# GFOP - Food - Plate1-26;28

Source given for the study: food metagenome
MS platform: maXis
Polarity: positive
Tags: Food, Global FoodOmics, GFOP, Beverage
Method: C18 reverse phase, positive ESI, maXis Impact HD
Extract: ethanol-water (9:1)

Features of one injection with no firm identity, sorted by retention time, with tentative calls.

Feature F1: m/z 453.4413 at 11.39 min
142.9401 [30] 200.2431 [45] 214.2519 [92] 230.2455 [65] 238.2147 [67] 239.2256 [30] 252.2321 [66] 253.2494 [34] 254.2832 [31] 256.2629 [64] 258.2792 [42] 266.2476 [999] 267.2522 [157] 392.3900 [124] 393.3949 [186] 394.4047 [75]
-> Tentative formulas, best first: C28H57N2O2+ (score 0.30, explains 51%).

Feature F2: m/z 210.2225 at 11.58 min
70.0671 [999] 84.0816 [346] [C5H10N+] 112.1121 [206] [C7H14N+ loss of C7H14] 126.1286 [389] [C8H16N+ loss of C6H12] 140.1444 [212] [C9H18N+ loss of C5H10] 154.1597 [586] [C10H20N+ loss of C4H8]
-> Ion C14H28N+, likely [M+H]+ of C14H27N; structure open. Estimated probability 0.76.

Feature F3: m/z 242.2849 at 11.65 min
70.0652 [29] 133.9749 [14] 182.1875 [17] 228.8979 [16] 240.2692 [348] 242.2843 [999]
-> The ion is C16H36N+.
